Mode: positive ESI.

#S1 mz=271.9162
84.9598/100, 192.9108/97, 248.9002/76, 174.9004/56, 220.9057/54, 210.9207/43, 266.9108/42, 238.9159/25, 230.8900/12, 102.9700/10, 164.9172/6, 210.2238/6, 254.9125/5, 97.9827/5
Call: Reads as inorganic or metal-containing ion. tR 7 s.

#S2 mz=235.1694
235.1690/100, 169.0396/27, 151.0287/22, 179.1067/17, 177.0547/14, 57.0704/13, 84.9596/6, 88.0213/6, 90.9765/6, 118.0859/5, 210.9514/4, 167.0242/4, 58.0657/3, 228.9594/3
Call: Composition C15H23O2+; not identified further. tR 7 s.

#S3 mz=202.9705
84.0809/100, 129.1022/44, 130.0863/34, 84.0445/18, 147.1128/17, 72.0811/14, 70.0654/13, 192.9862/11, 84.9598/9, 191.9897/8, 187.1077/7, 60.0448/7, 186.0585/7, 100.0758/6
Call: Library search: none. Formula: undetermined. tR 14 s.

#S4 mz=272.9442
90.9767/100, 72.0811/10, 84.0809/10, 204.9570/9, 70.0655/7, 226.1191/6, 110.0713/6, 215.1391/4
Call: Reads as inorganic or metal-containing ion. This scan alone may not settle the call. tR 15 s.

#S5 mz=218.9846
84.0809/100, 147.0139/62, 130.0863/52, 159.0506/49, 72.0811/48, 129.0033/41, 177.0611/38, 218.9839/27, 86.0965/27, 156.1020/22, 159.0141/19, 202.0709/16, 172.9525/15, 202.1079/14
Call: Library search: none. Formula: undetermined. tR 15 s.

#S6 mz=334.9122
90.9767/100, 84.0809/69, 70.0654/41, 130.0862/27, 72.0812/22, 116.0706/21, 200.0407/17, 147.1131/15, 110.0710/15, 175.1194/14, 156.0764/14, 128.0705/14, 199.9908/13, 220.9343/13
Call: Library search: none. Formula: undetermined. Small ions: 116.0706 C5H10NO2+, 84.0809 C5H10N+, 72.0812 C4H10N+, 70.0654 C4H8N+. Possible markers: 84.0809 (lysine or pipecolate immonium), 70.0654 (proline immonium). tR 16 s.

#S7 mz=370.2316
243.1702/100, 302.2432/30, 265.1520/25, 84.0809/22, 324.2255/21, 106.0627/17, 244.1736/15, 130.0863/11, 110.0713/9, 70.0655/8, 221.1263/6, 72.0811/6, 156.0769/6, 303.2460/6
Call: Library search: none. Candidate ion formulas, none certain: C18H32N3O5+, score 0.15. Mass differences fit CH2O2 to 324.2255. Small ions: 84.0809 C5H10N+, 72.0811 C4H10N+, 70.0655 C4H8N+. Possible markers: 84.0809 (lysine or pipecolate immonium). tR 17 s.

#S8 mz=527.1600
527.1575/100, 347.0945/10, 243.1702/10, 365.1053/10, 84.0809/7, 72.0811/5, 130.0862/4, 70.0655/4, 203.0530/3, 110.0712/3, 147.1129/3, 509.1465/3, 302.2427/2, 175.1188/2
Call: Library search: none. Candidate ion formulas, none certain: C25H27N4O7S+, score 0.14. Mass differences fit C6H10O5 to 365.1053, C6H12O6 to 347.0945, C12H20O10 to 203.0530. Small ions: 84.0809 C5H10N+, 72.0811 C4H10N+, 70.0655 C4H8N+. Possible markers: 84.0809 (lysine or pipecolate immonium), 70.0655 (proline immonium). tR 17 s.

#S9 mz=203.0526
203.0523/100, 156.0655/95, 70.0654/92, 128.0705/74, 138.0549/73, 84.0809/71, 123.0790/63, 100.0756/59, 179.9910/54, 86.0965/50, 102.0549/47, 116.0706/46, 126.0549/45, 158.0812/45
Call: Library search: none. Formula: undetermined. tR 18 s.

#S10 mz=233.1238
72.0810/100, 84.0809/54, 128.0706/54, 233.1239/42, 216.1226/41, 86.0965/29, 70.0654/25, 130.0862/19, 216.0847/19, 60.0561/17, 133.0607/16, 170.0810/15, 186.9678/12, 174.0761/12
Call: Ion formula probably C8H17N4O4+. Class: Carboxylic acids and derivatives. tR 19 s.
Peak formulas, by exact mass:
- 233.1239: C8H17N4O4+ precursor
- 174.0761: C7H12NO4+ (CH5N3 lost)
- 133.0607: C4H9N2O3+ (C4H8N2O lost)
- 130.0862: C6H12NO2+ (C2H5N3O2 lost)
- 128.0706: C6H10NO2+ (C2H7N3O2 lost)
- 86.0965: C5H12N+ (C3H5N3O4 lost)
- 84.0809: C5H10N+ (C3H7N3O4 lost)
- 72.0810: C4H10N+ (C4H7N3O4 lost)
- 70.0654: C4H8N+ (C4H9N3O4 lost)

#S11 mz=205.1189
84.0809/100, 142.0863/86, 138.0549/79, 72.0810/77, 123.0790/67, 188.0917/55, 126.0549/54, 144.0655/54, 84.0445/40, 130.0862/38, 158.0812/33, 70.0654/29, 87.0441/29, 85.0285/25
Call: Ion formula probably C8H17N2O4+. tR 19 s.
Peak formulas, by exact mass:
- 188.0917: C8H14NO4+ (NH3 lost)
- 158.0812: C7H12NO3+ (CH5NO lost)
- 144.0655: C6H10NO3+ (C2H7NO lost)
- 142.0863: C7H12NO2+ (CH5NO2 lost)
- 138.0549: C7H8NO2+ (CH9NO2 lost)
- 130.0862: C6H12NO2+ (C2H5NO2 lost)
- 126.0549: C6H8NO2+ (C2H9NO2 lost)
- 87.0441: C4H7O2+ (C4H10N2O2 lost)
- 85.0285: C4H5O2+ (C4H12N2O2 lost)
- 84.0809: C5H10N+ (C3H7NO4 lost)
- 84.0445: C4H6NO+ (C4H11NO3 lost)
- 72.0810: C4H10N+ (C4H7NO4 lost)
- 70.0654: C4H8N+ (C4H9NO4 lost)

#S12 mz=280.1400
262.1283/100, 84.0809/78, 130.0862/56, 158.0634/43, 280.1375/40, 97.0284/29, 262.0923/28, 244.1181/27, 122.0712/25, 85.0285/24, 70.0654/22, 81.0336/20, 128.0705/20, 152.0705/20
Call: Likely formula C11H21NO7 ([M+H]+, ion C11H22NO7+). This scan alone may not settle the call. tR 20 s.
Possible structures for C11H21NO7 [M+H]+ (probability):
- N-(1-Deoxy-1-fructosyl)valine, CC(C)C(NCC1(O)OC(CO)C(O)C1O)C(=O)O, p=0.09
- CC(C)C(NCC(=O)C(O)C(O)C(O)CO)C(=O)O, p=0.07
- N-(1-deoxy-fructopyranos-1-yl)-valine betaine, CC(C)C(NCC1(O)OCC(O)C(O)C1O)C(=O)O, p=0.06
- other, p=0.78
Peak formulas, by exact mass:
- 280.1375: C11H22NO7+ precursor
- 262.1283: C11H20NO6+ (H2O lost)
- 244.1181: C11H18NO5+ (2 H2O lost)
- 152.0705: C8H10NO2+ (C3H12O5 lost)
- 130.0862: C6H12NO2+ (C5H10O5 lost)
- 128.0705: C6H10NO2+ (C5H12O5 lost)
- 97.0284: C5H5O2+ (C6H17NO5 lost)
- 85.0285: C4H5O2+ (C7H17NO5 lost)
- 84.0809: C5H10N+ (C6H12O7 lost)
- 81.0336: C5H5O+ (C6H17NO6 lost)
- 70.0654: C4H8N+

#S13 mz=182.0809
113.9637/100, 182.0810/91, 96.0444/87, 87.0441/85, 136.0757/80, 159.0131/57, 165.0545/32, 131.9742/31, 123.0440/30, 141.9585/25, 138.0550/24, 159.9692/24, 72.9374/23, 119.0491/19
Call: Ion formula probably C9H12NO3+. tR 20 s.
Peak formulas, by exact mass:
- 182.0810: C9H12NO3+ precursor
- 165.0545: C9H9O3+ (NH3 lost)
- 138.0550: C7H8NO2+ (C2H4O lost)
- 136.0757: C8H10NO+ (CH2O2 lost)
- 123.0440: C7H7O2+ (C2H5NO lost)
- 119.0491: C8H7O+ (CH5NO2 lost)
- 96.0444: C5H6NO+ (C4H6O2 lost)
- 87.0441: C4H7O2+ (C5H5NO lost)

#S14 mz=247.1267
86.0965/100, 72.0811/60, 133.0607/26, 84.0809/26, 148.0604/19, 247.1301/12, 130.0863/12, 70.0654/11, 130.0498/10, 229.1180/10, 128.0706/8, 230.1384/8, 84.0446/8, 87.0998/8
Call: Likely formula C10H18N2O5 ([M+H]+, ion C10H19N2O5+). Class: Carboxylic acids and derivatives. tR 21 s.
Possible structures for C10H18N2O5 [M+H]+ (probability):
- Ile-Asp, CCC(C)C(N)C(=O)NC(CC(=O)O)C(=O)O, p=0.13
- Leu-Asp, CC(C)CC(N)C(=O)NC(CC(=O)O)C(=O)O, p=0.11
- Asp-Ile, CCC(C)C(NC(=O)C(N)CC(=O)O)C(=O)O, p=0.07
- other, p=0.69
Peak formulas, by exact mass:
- 247.1301: C10H19N2O5+ precursor
- 229.1180: C10H17N2O4+ (H2O lost)
- 148.0604: C5H10NO4+ (C5H9NO lost)
- 133.0607: C4H9N2O3+ (C6H10O2 lost)
- 130.0863: C6H12NO2+ (C4H7NO3 lost)
- 130.0498: C5H8NO3+ (C5H11NO2 lost)
- 128.0706: C6H10NO2+ (C4H9NO3 lost)
- 86.0965: C5H12N+ (C5H7NO5 lost)
- 84.0809: C5H10N+ (C5H9NO5 lost)
- 84.0446: C4H6NO+ (C6H13NO4 lost)
- 72.0811: C4H10N+ (C6H9NO5 lost)
- 70.0654: C4H8N+ (C6H11NO5 lost)

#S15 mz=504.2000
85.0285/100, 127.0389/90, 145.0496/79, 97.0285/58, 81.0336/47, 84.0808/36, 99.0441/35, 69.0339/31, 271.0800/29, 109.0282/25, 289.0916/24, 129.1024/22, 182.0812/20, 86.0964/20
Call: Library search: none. Formula: undetermined. Small ions: 86.0964 C5H12N+, 85.0285 C4H5O2+, 84.0808 C5H10N+. Possible markers: 86.0964 (leucine or isoleucine immonium), 84.0808 (lysine or pipecolate immonium). tR 21 s.

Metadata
Organism or sample type: Mus musculus
Instrument: Q Exactive
Study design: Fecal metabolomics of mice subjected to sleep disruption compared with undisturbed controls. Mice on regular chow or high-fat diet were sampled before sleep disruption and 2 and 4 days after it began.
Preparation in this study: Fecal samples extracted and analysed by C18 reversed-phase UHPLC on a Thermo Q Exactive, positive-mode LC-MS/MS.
Sample metadata: material: feces; strain: C57BL/6N; medium: regular chow diet; treatment: control (no sleep disruption); method: C18 RP UHPLC, Q Exactive, positive mode; time: before sleep disruption; latitude and longitude as deposited: 42.06 N, 87.67 W
Dataset: ONR MouseStudy
